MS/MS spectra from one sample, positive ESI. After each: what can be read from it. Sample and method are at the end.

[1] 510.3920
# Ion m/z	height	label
86.0972	14	C5H12N+
104.1073	84	C5H14NO+
105.1122	5
124.9994	38	C2H6O4P+
166.0630	4	C5H13NO3P+
181.0246	17
182.0297	3
184.0735	100	C5H15NO4P+
185.0775	8
240.1000	23	C8H19NO5P+
241.1117	3
508.3761	82
510.3929	46	precursor
Annotation: Likely formula C26H56NO6P ([M+H]+, ion C26H57NO6P+). Class: Glycerophospholipids. Confidence 0.98. Observed at 471 s.

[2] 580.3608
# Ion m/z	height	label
71.0509	4
99.0424	14
129.0532	7
184.0737	6	C5H15NO4P+
188.0941	8
267.2711	8
268.0615	4
310.3124	7
341.3056	6	C21H41O3+
395.3110	7
439.3429	100	C26H47O5+ (C2H8NO4P lost)
440.3462	23
441.3571	6	C26H49O5+ (C2H6NO4P lost)
457.3504	4	C26H49O6+ (C2H6NO3P lost)
Annotation: Tentative composition C28H55NO9P+. A better scan would help confirm this. Confidence 0.74. Observed at 480 s.

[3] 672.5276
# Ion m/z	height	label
89.0600	27	C4H9O2+
133.0850	100	C6H13O3+
134.0860	9
177.1114	53	C8H17O4+
184.0730	28	C9H12O4+•
265.1634	12	C12H25O6+
371.2272	7	C16H35O9+
415.2490	10
459.2802	53	C20H43O11+
460.2891	13
672.5176	20	precursor
Annotation: Likely formula C34H70O11 ([M+NH4]+, ion C34H74NO11+). A better scan would help confirm this. Confidence 0.83. Observed at 507 s.
Possible structures for C34H70O11 [M+NH4]+ (probability): CCCCCCCCCCCCCCOCCOCCOCCOCCOCCOCCOCCOCCOCCOCCO 0.22 | CCCCCCCCCCCCC(C)OCCOCCOCCOCCOCCOCCOCCOCCOCCOCCO (in silico) 0.04 | other 0.74

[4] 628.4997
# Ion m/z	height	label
89.0617	39
133.0851	100	C6H13O3+
134.0848	8
177.1118	46	C8H17O4+
221.1402	9
270.9102	7
371.2325	13
415.2542	71	C18H39O10+
416.2520	26
625.0408	17
628.4988	14	precursor
Annotation: Likely formula C32H66O10 ([M+NH4]+, ion C32H70NO10+). Class: Organooxygen compounds. Confidence 0.76. Observed at 508 s.
Possible structures for C32H66O10 [M+NH4]+ (probability): CCCCCCCCCCCCCCOCCOCCOCCOCCOCCOCCOCCOCCOCCO 0.29 | CCCCCCCCCCCCC(C)OCCOCCOCCOCCOCCOCCOCCOCCOCCO (in silico) 0.04 | other 0.67

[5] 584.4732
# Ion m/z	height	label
89.0600	39	C4H9O2+
131.0714	5
133.0859	100	C6H13O3+
134.0889	6
177.1115	50	C8H17O4+
178.1148	7
221.1390	8	C10H21O5+
239.1482	7	C10H23O6+
283.1715	6
304.2614	6
327.2043	12
371.2247	55
372.2278	14
558.0113	6
584.4776	5	precursor
Annotation: Tentative composition C30H66NO9+. Confidence 0.66. Observed at 509 s.
Possible structures for C30H62O9 [M+NH4]+ (probability): CCCCCCCCCCCCCCOCCOCCOCCOCCOCCOCCOCCOCCO 0.47 | other 0.53

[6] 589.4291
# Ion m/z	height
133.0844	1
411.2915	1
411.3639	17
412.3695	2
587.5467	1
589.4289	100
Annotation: Composition C30H62NaO9+; not identified further. Another ion of the same compound would help confirm this. Observed at 510 s.

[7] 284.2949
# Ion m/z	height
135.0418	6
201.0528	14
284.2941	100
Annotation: Composition C18H38NO+; not identified further. Observed at 538 s.

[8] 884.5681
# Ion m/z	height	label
109.1009	9	C8H13+
133.1033	8
152.0702	9	C8H10NO2+
184.0725	10	C5H15NO4P+
188.0917	28	C8H14NO4+
203.1773	9
206.1030	9	C8H16NO5+
220.0368	14	C7H11NO5P+
259.2442	8
277.2542	24	C19H33O+
279.2697	15	C19H35O+
361.2760	19
562.2910	17	C27H47O10P+•
563.2901	9
581.4919	100
582.4943	46
583.4994	9
800.5145	11	C43H77O11P+•
801.5233	9	C43H78O11P+ (C4H5NO lost)
848.5499	8
881.7584	11
882.7643	8
Annotation: Likely formula C47H82NO12P ([M+H]+, ion C47H83NO12P+). Confidence 0.73. Observed at 617 s.
Possible structures for C47H82NO12P [M+H]+ (probability): CCC=CCC=CCC=CCC=CCC=CCCCC(=O)OC(COC=CCCCCCCCCCCCCCC)COP(=O)(O)OCCNCC1(O)OCC(O)C(O)C1O (in silico) 0.17 | other 0.83

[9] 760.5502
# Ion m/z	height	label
184.0736	100	C5H15NO4P+
186.1256	7
307.3015	7	C21H39O+
313.1914	6	C17H30O3P+
334.1401	11	C14H25NO6P+
335.2598	53	C21H35O3+
336.2612	12
351.2507	9	C21H35O4+
380.2444	9	C21H34NO5+
389.2498	7	C27H33O2+
392.2942	13
409.7677	6
438.2917	11	C25H43O4P+•
467.3094	11
496.3272	12
496.8364	9
525.8540	6
585.5212	10	C39H69O3+ (C2H10NO6P lost)
617.5114	9	C39H69O5+ (C2H10NO4P lost)
737.5063	6
756.9943	14
757.4988	14
Annotation: Tentative composition C41H79NO9P+. Observed at 620 s.

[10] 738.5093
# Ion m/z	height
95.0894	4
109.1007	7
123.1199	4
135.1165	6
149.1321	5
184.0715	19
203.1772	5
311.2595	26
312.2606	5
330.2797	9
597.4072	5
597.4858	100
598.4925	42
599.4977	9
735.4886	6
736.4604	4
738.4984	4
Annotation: Composition C41H73NO8P+; not identified further. Observed at 623 s.

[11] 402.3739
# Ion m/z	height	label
107.0831	4
132.0813	15	C9H10N+
133.0829	5
150.0904	96	C9H12NO+
151.0944	12
184.0746	4
402.3727	100	precursor
Annotation: Likely formula C27H47NO ([M+H]+, ion C27H48NO+). Confidence 0.78. Observed at 632 s.
Possible structures for C27H47NO [M+H]+ (probability): N-octadecyl-3-phenylpropanamide, CCCCCCCCCCCCCCCCCCNC(=O)CCc1ccccc1 0.18 | CCCCCCCCCCCCCCCCCCNC(=O)c1ccc(CC)cc1 (in silico) 0.11 | other 0.71

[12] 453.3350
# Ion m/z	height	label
187.0364	100	C9H8NaO3+
188.0397	12
205.0448	3
453.3358	16	precursor
Annotation: Tentative composition C28H46NaO3+. Confidence 0.58. Observed at 641 s.
Possible structures for C28H46O3 [M+Na]+ (probability): Cc1c(O)cc2c(c1C=O)OC(C)(CCCC(C)CCCC(C)CCCC(C)C)CC2 0.11 | Cc1cc(O)c(C=O)c2c1OC(C)(CCCC(C)CCCC(C)CCCC(C)C)CC2 0.10 | CC(=O)c1c(O)ccc2c1OC(C)(CCCC(C)CCCC(C)CCCC(C)C)CC2 0.06 | CC(=O)c1cc2c(cc1O)OC(C)(CCCC(C)CCCC(C)CCCC(C)C)CC2 0.04 | other 0.69

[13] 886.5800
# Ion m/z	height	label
95.0854	10	C7H11+
105.0668	6
109.1000	7
135.1165	6	C10H15+
188.0918	30	C8H14NO4+
189.0965	8
203.1779	10
206.1015	13	C8H16NO5+
220.0376	15	C7H11NO5P+
279.2671	61	C19H35O+
280.2721	15
304.0770	7
361.2760	26
362.2805	9
562.2911	19	C27H47O10P+•
563.2924	6
583.5082	100	C39H67O3+
584.5135	47
585.5181	14
802.5390	15	C46H77NO8P+ (CH8O4 lost)
803.5452	6
886.5840	11	precursor
Annotation: [M+H]+ of C47H84NO12P; a weak lead is CCCCCC=CCC=CCC=CCC=CCCCC(=O)OC(COC=CCCCCCCCCCCCCCC)COP(=O)(O)OCCNCC1(O)OCC(O)C(O)C1O or something close to it. Confidence 0.67. Observed at 646 s.
Possible structures for C47H84NO12P [M+H]+ (probability): CCCCCC=CCC=CCC=CCC=CCCCC(=O)OC(COC=CCCCCCCCCCCCCCC)COP(=O)(O)OCCNCC1(O)OCC(O)C(O)C1O 0.67 | other 0.33

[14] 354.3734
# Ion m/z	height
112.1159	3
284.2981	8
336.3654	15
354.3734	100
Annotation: Composition C23H48NO+; not identified further. A better scan would help confirm this. Observed at 659 s.

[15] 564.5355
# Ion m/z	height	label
250.2527	9	C17H32N+
251.2510	3
262.2530	100	C18H32N+
263.2567	19
264.2636	4
280.2631	18	C18H34NO+
281.2651	3
282.2744	2
546.5237	7	C36H68NO2+ (H2O lost)
Annotation: A weak lead: Cer 36:2;O2, C36H69NO3, [M+H]+. A better scan would help confirm this. Confidence 0.54. Observed at 687 s.

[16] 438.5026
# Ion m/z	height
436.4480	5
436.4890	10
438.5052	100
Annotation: Tentative composition C30H64N+. A better scan would help confirm this. Observed at 738 s.

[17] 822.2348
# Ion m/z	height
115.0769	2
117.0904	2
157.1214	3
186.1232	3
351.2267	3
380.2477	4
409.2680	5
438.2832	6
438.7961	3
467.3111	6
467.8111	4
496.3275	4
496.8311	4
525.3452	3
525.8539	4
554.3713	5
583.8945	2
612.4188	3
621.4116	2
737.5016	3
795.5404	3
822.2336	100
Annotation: Formula: undetermined. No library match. Observed at 766 s.

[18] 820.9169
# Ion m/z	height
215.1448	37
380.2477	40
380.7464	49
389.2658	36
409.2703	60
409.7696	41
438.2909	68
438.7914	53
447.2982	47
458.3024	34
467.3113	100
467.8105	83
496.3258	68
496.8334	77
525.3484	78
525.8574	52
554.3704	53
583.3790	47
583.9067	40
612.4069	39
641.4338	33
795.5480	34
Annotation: Formula: undetermined. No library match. Observed at 769 s.

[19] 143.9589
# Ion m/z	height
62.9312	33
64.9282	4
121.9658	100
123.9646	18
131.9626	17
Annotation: Likely inorganic or metal-containing ion. Confidence 0.80. Observed at 774 s.

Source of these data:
Source given for the study: food metagenome
Mass spectrometer: maXis
Material: ribeye
Extract: ethanol
Food type: Beef_steaks_and_meat_raw
Method: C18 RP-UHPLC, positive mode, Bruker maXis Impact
Setting: food
Data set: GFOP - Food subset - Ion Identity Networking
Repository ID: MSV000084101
